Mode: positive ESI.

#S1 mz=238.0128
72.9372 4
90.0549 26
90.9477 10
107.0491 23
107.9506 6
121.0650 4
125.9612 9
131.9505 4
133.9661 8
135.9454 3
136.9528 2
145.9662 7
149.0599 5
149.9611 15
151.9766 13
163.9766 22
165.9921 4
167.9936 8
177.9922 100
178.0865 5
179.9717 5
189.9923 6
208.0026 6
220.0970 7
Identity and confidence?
Reads as inorganic or metal-containing ion. Estimated probability 0.80. Observed at 2.9 min.

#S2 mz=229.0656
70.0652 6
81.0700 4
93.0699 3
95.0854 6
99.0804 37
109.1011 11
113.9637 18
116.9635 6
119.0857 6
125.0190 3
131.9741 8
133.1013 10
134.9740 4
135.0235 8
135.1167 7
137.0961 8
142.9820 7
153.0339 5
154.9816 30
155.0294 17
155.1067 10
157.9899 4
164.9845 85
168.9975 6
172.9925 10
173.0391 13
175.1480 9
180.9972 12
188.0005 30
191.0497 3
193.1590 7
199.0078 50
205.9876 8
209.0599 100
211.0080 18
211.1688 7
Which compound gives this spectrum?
Mass differences fit HF to 209.0599. Fragments with one fitting formula: 137.0961 C9H13O+, 109.1011 C8H13+, 99.0804 C6H11O+, 95.0854 C7H11+, 70.0652 C4H8N+. Observed at 2.9 min.

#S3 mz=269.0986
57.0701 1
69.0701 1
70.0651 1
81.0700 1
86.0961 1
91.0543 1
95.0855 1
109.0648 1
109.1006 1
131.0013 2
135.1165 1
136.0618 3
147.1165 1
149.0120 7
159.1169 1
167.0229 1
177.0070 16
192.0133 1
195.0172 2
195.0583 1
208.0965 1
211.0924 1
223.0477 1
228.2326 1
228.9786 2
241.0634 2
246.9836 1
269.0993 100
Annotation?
Ion formula probably C11H18NaO6+. This ion alone may not settle the call. Observed at 2.9 min.

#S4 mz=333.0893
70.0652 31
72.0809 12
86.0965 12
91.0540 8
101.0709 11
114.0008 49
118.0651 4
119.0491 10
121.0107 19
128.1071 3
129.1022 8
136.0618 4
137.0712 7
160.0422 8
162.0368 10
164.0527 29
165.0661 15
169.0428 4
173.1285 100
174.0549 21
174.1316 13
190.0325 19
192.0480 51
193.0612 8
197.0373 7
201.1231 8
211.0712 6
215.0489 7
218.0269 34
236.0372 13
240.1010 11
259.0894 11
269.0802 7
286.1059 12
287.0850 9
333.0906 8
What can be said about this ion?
Ion formula probably C16H17N2O4S+. Estimated probability 0.50. Observed at 2.9 min.
Peak assignments: 70.0652 = C4H8N+; 72.0809 = C4H10N+; 91.0540 = C7H7+; 101.0709 = C4H9N2O+; 114.0008 = C4H4NOS+; 118.0651 = C8H8N+; 119.0491 = C8H7O+; 121.0107 = C7H5S+; 137.0712 = C7H9N2O+ loss of C9H8O3S; 160.0422 = C6H10NO2S+ loss of C10H7NO2; 162.0368 = C9H8NS+ loss of C7H9NO4; 164.0527 = C9H10NS+ loss of C7H7NO4; 165.0661 = C8H9N2O2+ loss of C8H8O2S; 174.0549 = C10H8NO2+ loss of C6H9NO2S; 190.0325 = C10H8NOS+ loss of C6H9NO3; 192.0480 = C10H10NOS+ loss of C6H7NO3; 193.0612 = C9H9N2O3+ loss of C7H8OS; 197.0373 = C8H9N2O2S+ loss of C8H8O2; 211.0712 = C9H11N2O4+ loss of C7H6S; 215.0489 = C8H11N2O3S+ loss of C8H6O; 218.0269 = C11H8NO2S+ loss of C5H9NO2; 236.0372 = C11H10NO3S+ loss of C5H7NO; 240.1010 = C15H14NO2+ loss of CH3NO2S; 259.0894 = C14H15N2OS+ loss of C2H2O3; 269.0802 = C16H13O4+ loss of H4N2S; 287.0850 = C15H15N2O2S+ loss of CH2O2; 333.0906 = C16H17N2O4S+ (precursor)
Structure candidates for C16H18N2O5S [M+H-H2O]+, most likely first: CC1(C)SC2C(NC(=O)C(O)c3ccccc3)C(=O)N2C1C(=O)O: 10%; other: 90%

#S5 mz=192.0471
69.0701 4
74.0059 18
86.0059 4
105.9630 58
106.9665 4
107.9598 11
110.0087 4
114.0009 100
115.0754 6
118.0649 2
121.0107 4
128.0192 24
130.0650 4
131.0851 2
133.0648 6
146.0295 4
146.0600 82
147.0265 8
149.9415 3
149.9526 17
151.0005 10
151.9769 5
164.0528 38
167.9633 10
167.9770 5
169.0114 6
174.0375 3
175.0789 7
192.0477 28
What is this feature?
Ion formula probably C10H10NOS+. The call may need more than this one scan. Estimated probability 0.82. Observed at 2.9 min.
Peak assignments: 74.0059 = C2H4NS+ loss of C8H6O; 86.0059 = C3H4NS+ loss of C7H6O; 114.0009 = C4H4NOS+ loss of C6H6; 121.0107 = C7H5S+ loss of C3H5NO; 133.0648 = C9H9O+ loss of CHNS; 146.0600 = C9H8NO+ loss of CH2S; 147.0265 = C9H7S+ loss of CH3NO; 164.0528 = C9H10NS+ loss of CO; 192.0477 = C10H10NOS+ (precursor)

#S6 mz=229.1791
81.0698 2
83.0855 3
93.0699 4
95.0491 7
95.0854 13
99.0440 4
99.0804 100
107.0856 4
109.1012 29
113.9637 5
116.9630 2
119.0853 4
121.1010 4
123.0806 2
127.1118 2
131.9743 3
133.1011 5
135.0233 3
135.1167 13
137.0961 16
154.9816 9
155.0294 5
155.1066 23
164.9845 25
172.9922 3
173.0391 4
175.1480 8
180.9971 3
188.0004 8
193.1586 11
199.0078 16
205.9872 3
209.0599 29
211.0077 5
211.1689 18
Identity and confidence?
Likely formula C13H24O3 ([M+H]+, ion C13H25O3+). Estimated probability 0.72. Observed at 2.9 min.
Peak assignments: 95.0491 = C6H7O+ loss of C7H18O2; 95.0854 = C7H11+ loss of C6H14O3; 99.0440 = C5H7O2+ loss of C8H18O; 99.0804 = C6H11O+ loss of C7H14O2; 107.0856 = C8H11+ loss of C5H14O3; 109.1012 = C8H13+ loss of C5H12O3; 119.0853 = C9H11+ loss of C4H14O3; 133.1011 = C10H13+ loss of C3H12O3; 135.1167 = C10H15+ loss of C3H10O3; 155.1066 = C9H15O2+ loss of C4H10O; 175.1480 = C13H19+ loss of 3 H2O; 193.1586 = C13H21O+ loss of 2 H2O; 211.1689 = C13H23O2+ loss of H2O

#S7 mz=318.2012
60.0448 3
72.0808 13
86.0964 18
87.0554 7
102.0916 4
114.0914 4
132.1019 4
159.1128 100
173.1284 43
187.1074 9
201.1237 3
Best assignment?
Likely formula C14H27N3O5 ([M+H]+, ion C14H28N3O5+). Likely class: Carboxylic acids and derivatives. Estimated probability 0.97. Observed at 3.0 min.
Peak assignments: 72.0808 = C4H10N+; 86.0964 = C5H12N+; 87.0554 = C3H7N2O+; 102.0916 = C5H12NO+; 114.0914 = C6H12NO+; 159.1128 = C7H15N2O2+ loss of C7H13NO3; 173.1284 = C8H17N2O2+ loss of C6H11NO3; 187.1074 = C8H15N2O3+ loss of C6H13NO2
Structure candidates for C14H27N3O5 [M+H]+, most likely first: Ser-Val-Leu, CC(C)CC(NC(=O)C(NC(=O)C(N)CO)C(C)C)C(=O)O: 25%; Ser-Val-Ile, CCC(C)C(NC(=O)C(NC(=O)C(N)CO)C(C)C)C(=O)O: 12%; other: 63%

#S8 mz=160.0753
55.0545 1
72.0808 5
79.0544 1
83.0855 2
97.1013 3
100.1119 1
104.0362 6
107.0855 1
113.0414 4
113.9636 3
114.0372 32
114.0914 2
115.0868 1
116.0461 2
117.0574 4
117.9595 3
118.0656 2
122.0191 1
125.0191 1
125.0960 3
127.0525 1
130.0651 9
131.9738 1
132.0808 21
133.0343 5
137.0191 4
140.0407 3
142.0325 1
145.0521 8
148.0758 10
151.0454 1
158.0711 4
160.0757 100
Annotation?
Ion formula probably C10H10NO+. Observed at 3.0 min.

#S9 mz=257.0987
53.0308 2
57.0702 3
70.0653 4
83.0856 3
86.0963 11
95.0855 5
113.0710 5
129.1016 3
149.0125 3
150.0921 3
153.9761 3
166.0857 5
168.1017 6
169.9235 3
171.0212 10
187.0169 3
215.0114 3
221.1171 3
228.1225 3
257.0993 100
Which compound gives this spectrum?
Fragments with one fitting formula: 95.0855 C7H11+, 83.0856 C6H11+, 57.0702 C4H9+. Observed at 3.0 min.

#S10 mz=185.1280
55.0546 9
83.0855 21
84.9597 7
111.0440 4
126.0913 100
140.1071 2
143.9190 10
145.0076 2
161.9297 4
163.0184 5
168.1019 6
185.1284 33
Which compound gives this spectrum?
Likely formula C9H16N2O2 ([M+H]+, ion C9H17N2O2+). Estimated probability 0.75. Observed at 3.0 min.
Peak assignments: 55.0546 = C4H7+ loss of C5H10N2O2; 83.0855 = C6H11+ loss of C3H6N2O2; 126.0913 = C7H12NO+ loss of C2H5NO; 168.1019 = C9H14NO2+ loss of NH3; 185.1284 = C9H17N2O2+ (precursor)

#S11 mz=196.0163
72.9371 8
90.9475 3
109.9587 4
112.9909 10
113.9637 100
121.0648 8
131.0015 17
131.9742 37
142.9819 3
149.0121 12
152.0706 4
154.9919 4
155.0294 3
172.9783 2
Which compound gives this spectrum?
Likely iron adduct ion: FeC6H10N3O+. Estimated probability 0.60. Observed at 3.0 min.

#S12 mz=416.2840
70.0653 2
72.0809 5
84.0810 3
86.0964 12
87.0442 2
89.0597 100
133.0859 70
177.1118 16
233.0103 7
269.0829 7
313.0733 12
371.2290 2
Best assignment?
Likely formula C18H38O9 ([M+NH4]+, ion C18H42NO9+). Likely class: Organooxygen compounds. Estimated probability 0.80. Observed at 3.0 min.
Peak assignments: 89.0597 = C4H9O2+; 133.0859 = C6H13O3+; 177.1118 = C8H17O4+
Structure candidates for C18H38O9 [M+NH4]+, most likely first: 3,6,9,12,15,18,21,24-octaoxahexacosan-1-ol, CCOCCOCCOCCOCCOCCOCCOCCOCCO: 41%; other: 59%

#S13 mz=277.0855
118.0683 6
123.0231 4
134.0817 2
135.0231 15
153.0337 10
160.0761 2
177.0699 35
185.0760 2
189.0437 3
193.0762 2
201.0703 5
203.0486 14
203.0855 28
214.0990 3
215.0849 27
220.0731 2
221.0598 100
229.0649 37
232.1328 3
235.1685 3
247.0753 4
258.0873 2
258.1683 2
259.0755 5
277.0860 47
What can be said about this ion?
Mass differences fit C2H2O3 to 203.0855. Formula candidates: C18H13O3+ (score 0.86, explains 79%). Assuming C18H13O3+: peaks explained: 259.0755 C18H11O2+, 247.0753 C17H11O2+, 229.0649 C17H9O+, 221.0598 C15H9O2+, 215.0849 C17H11+, 203.0855 C16H11+, 201.0703 C16H9+, 177.0699 C14H9+. Observed at 3.0 min.

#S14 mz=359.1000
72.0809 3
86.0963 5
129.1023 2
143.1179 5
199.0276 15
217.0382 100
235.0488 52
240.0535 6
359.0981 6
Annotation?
Formula candidates: C13H19N4O6S+ (score 0.09, explains 100%). Observed at 3.0 min.

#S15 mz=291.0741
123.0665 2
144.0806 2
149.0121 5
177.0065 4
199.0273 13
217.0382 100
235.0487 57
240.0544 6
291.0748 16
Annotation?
Reads as metal adduct ion. Estimated probability 0.58. Observed at 3.0 min.

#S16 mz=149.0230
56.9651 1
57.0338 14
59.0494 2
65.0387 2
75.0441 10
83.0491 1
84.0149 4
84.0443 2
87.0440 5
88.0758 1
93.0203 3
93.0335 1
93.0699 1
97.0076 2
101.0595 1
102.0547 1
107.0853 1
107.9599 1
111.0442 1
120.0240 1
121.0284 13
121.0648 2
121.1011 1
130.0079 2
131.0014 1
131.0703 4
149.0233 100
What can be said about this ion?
Ion formula probably C8H5O3+. Observed at 3.1 min.

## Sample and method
Organism: Pan troglodytes
Instrument: Q Exactive
Preparation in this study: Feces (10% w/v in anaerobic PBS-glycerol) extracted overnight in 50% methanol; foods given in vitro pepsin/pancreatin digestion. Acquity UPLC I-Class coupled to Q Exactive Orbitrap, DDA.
Extract: 50% methanol
Material: feces
Method: LC-MS/MS, Q Exactive, DDA
Dataset: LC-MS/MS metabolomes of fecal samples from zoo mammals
